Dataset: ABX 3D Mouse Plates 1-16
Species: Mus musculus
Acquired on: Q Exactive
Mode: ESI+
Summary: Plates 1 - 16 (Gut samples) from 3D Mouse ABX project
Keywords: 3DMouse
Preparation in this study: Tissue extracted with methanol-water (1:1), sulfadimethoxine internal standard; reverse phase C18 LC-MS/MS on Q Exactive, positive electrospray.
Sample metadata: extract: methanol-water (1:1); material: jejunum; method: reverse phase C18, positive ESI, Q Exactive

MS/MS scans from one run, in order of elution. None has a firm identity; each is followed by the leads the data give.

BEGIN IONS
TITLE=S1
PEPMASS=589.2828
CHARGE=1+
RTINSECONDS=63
86.097 999 C5H12N+
129.066 588 C5H9N2O2+
102.055 536 C4H8NO2+
70.066 529 C4H8N+
72.081 437 C4H10N+
101.071 391 C4H9N2O+
258.108 344 C10H16N3O5+
329.146 291 C13H21N4O6+
201.087 249 C8H13N2O4+
129.103 246
213.088 140
148.060 125 C5H10NO4+
185.092 111 C8H13N2O3+
84.081 110 C5H10N+
84.044 89 C4H6NO+
215.140 86 C10H19N2O3+
147.114 86 C6H15N2O2+
199.109 83
155.081 80 C7H11N2O2+
187.109 77 C8H15N2O3+
201.122 77
147.077 76 C5H11N2O3+
110.072 76 C5H8N3+
442.228 76 C18H36NO11+
173.092 75 C7H13N2O3+
242.151 74 C11H20N3O3+
67.046 71
162.211 69
183.077 68 C8H11N2O3+
225.913 65
169.135 64
223.095 60 C8H11N6O2+
END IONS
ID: C24H41N6O11+; most likely C24H40N6O11 as [M+H]+. No structure assigned.

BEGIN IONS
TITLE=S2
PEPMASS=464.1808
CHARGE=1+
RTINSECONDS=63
143.118 999 C7H15N2O+
86.097 922 C5H12N+
173.056 369 C6H9N2O4+
171.113 348 C8H15N2O2+
70.066 310 C4H8N+
127.050 261 C5H7N2O2+
136.076 192 C8H10NO+
173.128 179 C8H17N2O2+
110.071 154 C5H8N3+
122.027 136 C3H8NO2S+
72.081 121 C4H10N+
101.071 119 C4H9N2O+
145.061 107 C5H9N2O3+
84.081 59 C5H10N+
237.054 55
343.162 51 C14H23N4O6+
102.055 50 C4H8NO2+
84.045 50 C4H6NO+
74.060 46 C3H8NO+
446.175 46
193.097 44 C10H13N2O2+
87.100 43
228.135 42 C10H18N3O3+
276.065 41 C9H14N3O5S+
201.123 41 C9H17N2O3+
104.053 39
150.058 38
243.135 38
129.102 38
294.075 35
367.196 34
155.082 33
127.087 33
88.039 31
169.134 31
156.077 30
END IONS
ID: C17H30N5O8S+; most likely C17H29N5O8S as [M+H]+. No structure assigned.
Candidates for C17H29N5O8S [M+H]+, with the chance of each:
  0.19 CC(C)CC(NC(=O)CN)C(=O)NCC(=O)NC(CC(=O)O)C(=O)NC(CS)C(=O)O (in silico)
  0.81 none of these

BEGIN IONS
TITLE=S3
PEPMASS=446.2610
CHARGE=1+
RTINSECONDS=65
86.097 999 C5H12N+
72.081 578 C4H10N+
147.077 520 C5H11N2O3+
70.066 351 C4H8N+
200.139 338 C9H18N3O2+
130.050 270 C5H8NO3+
228.135 214 C10H18N3O3+
173.128 213 C8H17N2O2+
260.161 199 C11H22N3O4+
129.102 193
187.072 182 C7H11N2O4+
159.113 180 C7H15N2O2+
243.133 176 C11H19N2O4+
201.123 171 C9H17N2O3+
129.066 169 C5H9N2O2+
102.055 163 C4H8NO2+
187.108 155 C8H15N2O3+
141.066 138 C6H9N2O2+
132.102 121 C6H14NO2+
101.071 114 C4H9N2O+
186.087 105 C7H12N3O3+
84.045 95 C4H6NO+
159.077 94 C6H11N2O3+
246.145 93 C10H20N3O4+
143.118 87 C7H15N2O+
84.081 83 C5H10N+
183.113 80 C9H15N2O2+
155.118 80 C8H15N2O+
110.071 78 C5H8N3+
219.134 75 C9H19N2O4+
327.203 75 C15H27N4O4+
446.267 74
74.060 73 C3H8NO+
157.097 72 C7H13N2O2+
199.181 68 C11H23N2O+
171.113 65 C8H15N2O2+
END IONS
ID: C19H36N5O7+; most likely C19H35N5O7 as [M+H]+. No structure assigned. This scan alone may not settle the call.
Candidates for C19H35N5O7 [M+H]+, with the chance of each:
  0.09 CC(C)CC(NC(=O)C(CO)NC(=O)C(CCC(N)=O)NC(=O)C(N)C(C)C)C(=O)O (in silico)
  0.05 CCC(C)C(NC(=O)C(CO)NC(=O)C(CCC(N)=O)NC(=O)C(N)C(C)C)C(=O)O (in silico)
  0.86 none of these

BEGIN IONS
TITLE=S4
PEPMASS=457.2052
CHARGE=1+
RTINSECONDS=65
457.206 999 C21H30N4NaO6+ (precursor)
70.065 716 C4H8N+
110.071 557 C5H8N3+
156.077 517 C6H10N3O2+
86.097 416 C5H12N+
129.102 385
342.143 280 C16H21N3NaO4+
72.081 275 C4H10N+
386.169 240 C18H25N3NaO5+
229.155 214 C11H21N2O3+
84.081 168 C5H10N+
413.182 167
244.130 167 C10H18N3O4+
289.116 151 C13H18N2NaO4+
245.114 105 C10H17N2O5+
237.135 102 C11H17N4O2+
209.090 102 C8H14N2NaO3+
84.045 68 C4H6NO+
187.108 67 C8H15N2O3+
147.076 63 C5H11N2O3+
157.080 54
243.109 50 C9H15N4O4+
166.061 49 C7H8N3O2+
367.178 48
141.102 48 C7H13N2O+
74.060 46 C3H8NO+
230.157 41
296.141 40
439.162 40
116.071 39 C5H10NO2+
245.092 38 C13H13N2O3+
225.099 37 C9H13N4O3+
215.139 36 C10H19N2O3+
87.056 36 C3H7N2O+
130.087 33 C6H12NO2+
355.810 32
END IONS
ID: C21H30N4NaO6+; most likely C21H30N4O6 as [M+Na]+. No structure assigned. Class: Polypeptides.
Candidates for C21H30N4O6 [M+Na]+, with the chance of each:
  0.08 CC(NC(=O)C1CCCN1C(=O)C(NC(=O)C(N)Cc1ccccc1)C(C)O)C(=O)O (in silico)
  0.05 CC(NC(=O)C1CCCN1C(=O)C(Cc1ccccc1)NC(=O)C(N)C(C)O)C(=O)O (in silico)
  0.87 none of these

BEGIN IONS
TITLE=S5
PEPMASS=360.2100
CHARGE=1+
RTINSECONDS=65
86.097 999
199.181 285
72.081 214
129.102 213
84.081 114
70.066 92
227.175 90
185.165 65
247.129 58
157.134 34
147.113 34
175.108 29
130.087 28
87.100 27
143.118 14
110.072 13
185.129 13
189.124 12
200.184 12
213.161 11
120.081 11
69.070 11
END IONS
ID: By mass alone: 86.097 C5H12N+, 84.081 C5H10N+, 72.081 C4H10N+, 70.066 C4H8N+. Possible markers: 86.097 (leucine or isoleucine immonium). Formula candidates: C20H30N3OS+ 0.15.

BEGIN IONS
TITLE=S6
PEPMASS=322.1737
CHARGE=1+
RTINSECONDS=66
322.174 999 C14H25N3NaO4+ (precursor)
209.090 459 C8H14N2NaO3+
86.096 399 C5H12N+
225.121 314 C9H18N2NaO3+
120.081 277 C8H10N+
138.052 259 C5H9NNaO2+
70.065 233 C4H8N+
72.081 226 C4H10N+
110.072 192 C5H8N3+
84.081 175 C5H10N+
144.081 106 C10H10N+
60.045 63 C2H6NO+
129.102 61
84.045 61 C4H6NO+
74.060 48 C3H8NO+
175.120 37 C9H16N2Na+
154.085 36 C6H13NNaO2+
102.055 36 C4H8NO2+
116.071 35 C5H10NO2+
112.037 34 C3H7NNaO2+
65.016 27
104.053 26
144.069 26
55.055 26 C4H7+
62.048 24
57.074 22
END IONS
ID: Best ion formula, uncertain: C14H25N3NaO4+.

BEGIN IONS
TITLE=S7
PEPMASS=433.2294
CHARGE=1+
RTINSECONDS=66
86.097 999 C5H12N+
145.097 647 C6H13N2O2+
173.092 561 C7H13N2O3+
72.081 529 C4H10N+
243.134 484 C11H19N2O4+
197.129 396 C10H17N2O2+
102.055 285 C4H8NO2+
104.053 277
74.060 255 C3H8NO+
84.045 248 C4H6NO+
70.066 219 C4H8N+
132.102 199 C6H14NO2+
101.071 175 C4H9N2O+
143.118 174 C7H15N2O+
201.123 158 C9H17N2O3+
133.061 147 C4H9N2O3+
187.144 143 C9H19N2O2+
173.129 129 C8H17N2O2+
56.050 126 C3H6N+
155.082 123 C7H11N2O2+
110.072 112 C5H8N3+
302.134 108 C12H20N3O6+
201.087 108 C8H13N2O4+
264.101 102
127.087 99 C6H11N2O+
84.081 87 C5H10N+
171.113 87 C8H15N2O2+
187.108 86 C8H15N2O3+
116.071 76 C5H10NO2+
205.119 76 C8H17N2O4+
219.135 74 C9H19N2O4+
215.139 73 C10H19N2O3+
231.098 69 C9H15N2O5+
199.181 67 C11H23N2O+
87.100 57
225.124 43 C11H17N2O3+
END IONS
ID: Best ion formula, uncertain: C18H33N4O8+.

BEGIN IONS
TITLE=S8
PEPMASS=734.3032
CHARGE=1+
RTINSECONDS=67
129.102 999
226.118 289
84.081 286 C5H10N+
70.065 236 C4H8N+
136.062 162 C5H6N5+
244.130 73
102.055 56 C4H8NO2+
81.034 56 C5H5O+
362.137 54 C18H16N7O2+
535.487 47
377.767 45
108.998 35
END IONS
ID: C29H48N7O13S+; most likely C29H47N7O13S as [M+H]+. No structure assigned. Class: Polypeptides. This scan alone may not settle the call.
Candidates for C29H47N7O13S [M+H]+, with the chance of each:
  0.08 CSCCC(NC(=O)C(CC(=O)O)NC(=O)C1CCCN1C(=O)C(CCC(=O)O)NC(=O)C(CCCCN)NC(=O)C(N)CC(=O)O)C(=O)O (in silico)
  0.03 CSCCC(NC(=O)C(CC(=O)O)NC(=O)C1CCCN1C(=O)C(CCC(=O)O)NC(=O)C(CC(=O)O)NC(=O)C(N)CCCCN)C(=O)O (in silico)
  0.89 none of these

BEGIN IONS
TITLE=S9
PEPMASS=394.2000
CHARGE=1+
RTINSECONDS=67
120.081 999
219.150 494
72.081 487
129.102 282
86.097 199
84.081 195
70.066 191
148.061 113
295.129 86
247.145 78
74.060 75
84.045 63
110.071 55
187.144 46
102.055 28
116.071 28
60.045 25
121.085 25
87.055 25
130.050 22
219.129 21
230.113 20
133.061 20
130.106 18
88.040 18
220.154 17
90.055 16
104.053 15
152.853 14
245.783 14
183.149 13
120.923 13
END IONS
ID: By mass alone: 148.061 C5H10NO4+, 120.081 C8H10N+, 110.071 C5H8N3+, 86.097 C5H12N+, 84.081 C5H10N+, 84.045 C4H6NO+, 74.060 C3H8NO+, 72.081 C4H10N+, 70.066 C4H8N+. Possible markers: 120.081 (phenylalanine immonium), 86.097 (leucine or isoleucine immonium), 84.081 (lysine or pipecolate immonium). Formula candidates: C16H32N3O6S+ 0.10.

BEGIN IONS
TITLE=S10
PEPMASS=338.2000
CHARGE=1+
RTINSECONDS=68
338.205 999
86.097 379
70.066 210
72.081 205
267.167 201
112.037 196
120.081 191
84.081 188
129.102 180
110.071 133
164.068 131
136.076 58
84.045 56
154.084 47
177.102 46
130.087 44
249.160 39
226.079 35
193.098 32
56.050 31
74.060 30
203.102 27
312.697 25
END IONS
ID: By mass alone: 136.076 C8H10NO+, 130.087 C6H12NO2+, 120.081 C8H10N+, 110.071 C5H8N3+, 86.097 C5H12N+, 84.081 C5H10N+, 84.045 C4H6NO+, 74.060 C3H8NO+, 72.081 C4H10N+, 70.066 C4H8N+, 56.050 C3H6N+. Possible markers: 136.076 (tyrosine immonium), 120.081 (phenylalanine immonium), 110.071 (histidine immonium).

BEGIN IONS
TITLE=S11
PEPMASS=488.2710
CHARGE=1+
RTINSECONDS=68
86.097 999 C5H12N+
70.066 394 C4H8N+
72.081 347 C4H10N+
147.077 347 C5H11N2O3+
129.102 346
84.081 198 C5H10N+
130.050 175 C5H8NO3+
201.124 154 C9H17N2O3+
187.109 150 C8H15N2O3+
228.136 148
200.140 123 C9H18N3O2+
147.113 120 C6H15N2O2+
84.045 117 C4H6NO+
243.135 116 C11H19N2O4+
246.146 108 C10H20N3O4+
229.119 106 C10H17N2O4+
173.129 101 C8H17N2O2+
130.086 93 C6H12NO2+
157.098 89 C7H13N2O2+
199.180 88 C11H23N2O+
260.197 87 C12H26N3O3+
262.104 81 C9H16N3O6+
110.071 53 C5H8N3+
215.139 53 C10H19N2O3+
183.113 48 C9H15N2O2+
102.055 48 C4H8NO2+
171.113 43 C8H15N2O2+
101.071 40 C4H9N2O+
185.056 37
260.161 37
244.166 35
116.071 35
226.082 35
227.068 34
244.093 33
203.104 32
END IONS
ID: Best ion formula, uncertain: C21H38N5O8+.

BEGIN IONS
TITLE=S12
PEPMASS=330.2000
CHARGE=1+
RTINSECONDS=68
70.065 999 C4H8N+
229.155 543 C11H21N2O3+
86.097 414 C5H12N+
171.112 215 C8H15N2O2+
84.081 197 C5H10N+
72.081 187 C4H10N+
74.060 177 C3H8NO+
330.204 150 C15H28N3O5+ (precursor)
199.108 141 C9H15N2O3+
129.103 137
120.081 85 C8H10N+
84.045 81 C4H6NO+
130.087 74 C6H12NO2+
155.082 63 C7H11N2O2+
217.119 37
56.050 35
116.071 34
147.113 32
102.055 31
181.097 25
153.102 24
183.149 22
110.071 22
312.191 21
136.076 19
173.127 18
83.956 16
159.091 16
165.049 16
152.973 15
88.039 15
83.914 15
63.052 13
63.956 12
END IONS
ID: C15H28N3O5+; most likely C15H27N3O5 as [M+H]+. No structure assigned.

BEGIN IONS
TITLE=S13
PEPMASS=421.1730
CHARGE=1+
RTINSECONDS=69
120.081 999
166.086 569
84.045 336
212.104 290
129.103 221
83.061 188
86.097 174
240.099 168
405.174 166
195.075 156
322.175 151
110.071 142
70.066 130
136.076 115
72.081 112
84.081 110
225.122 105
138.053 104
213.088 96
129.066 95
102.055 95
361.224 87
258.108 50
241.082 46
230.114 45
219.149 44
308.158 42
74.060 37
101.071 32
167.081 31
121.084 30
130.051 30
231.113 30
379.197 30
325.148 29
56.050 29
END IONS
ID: By mass alone: 136.076 C8H10NO+, 129.066 C5H9N2O2+, 120.081 C8H10N+, 110.071 C5H8N3+, 102.055 C4H8NO2+, 86.097 C5H12N+, 84.081 C5H10N+, 84.045 C4H6NO+, 83.061 C4H7N2+, 72.081 C4H10N+, 70.066 C4H8N+. Possible markers: 120.081 (phenylalanine immonium), 86.097 (leucine or isoleucine immonium), 84.045 (glutamate or glutamine fragment).

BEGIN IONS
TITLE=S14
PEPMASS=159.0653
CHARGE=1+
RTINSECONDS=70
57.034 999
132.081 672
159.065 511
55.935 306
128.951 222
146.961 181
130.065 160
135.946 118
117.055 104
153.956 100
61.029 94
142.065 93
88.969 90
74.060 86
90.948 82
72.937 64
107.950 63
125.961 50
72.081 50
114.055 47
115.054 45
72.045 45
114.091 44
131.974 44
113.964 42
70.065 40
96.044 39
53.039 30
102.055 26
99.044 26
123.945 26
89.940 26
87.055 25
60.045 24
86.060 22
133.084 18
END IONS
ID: Best ion formula, uncertain: C7H11O4+.

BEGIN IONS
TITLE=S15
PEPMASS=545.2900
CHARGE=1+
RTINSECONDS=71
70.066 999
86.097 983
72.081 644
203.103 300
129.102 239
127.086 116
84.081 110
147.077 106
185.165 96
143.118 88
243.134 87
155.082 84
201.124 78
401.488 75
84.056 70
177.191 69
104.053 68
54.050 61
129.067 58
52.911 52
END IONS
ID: By mass alone: 155.082 C7H11N2O2+, 147.077 C5H11N2O3+, 143.118 C7H15N2O+, 86.097 C5H12N+, 84.081 C5H10N+, 84.056 C3H6N3+, 72.081 C4H10N+, 70.066 C4H8N+. Possible markers: 86.097 (leucine or isoleucine immonium), 70.066 (proline immonium).

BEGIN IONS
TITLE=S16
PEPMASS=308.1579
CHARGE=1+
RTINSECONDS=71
308.159 999 C13H23N3NaO4+ (precursor)
211.105 454 C8H16N2NaO3+
195.074 445 C7H12N2NaO3+
86.097 352 C5H12N+
70.066 192 C4H8N+
138.053 185 C5H9NNaO2+
84.081 171 C5H10N+
72.081 160 C4H10N+
129.102 144
84.045 63 C4H6NO+
159.092 55 C10H11N2+
130.065 49 C9H8N+
120.081 44 C8H10N+
254.995 33
78.940 30
84.076 29
101.070 28 C4H9N2O+
56.050 27 C3H6N+
END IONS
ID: C13H23N3NaO4+; most likely C13H23N3O4 as [M+Na]+. No structure assigned.
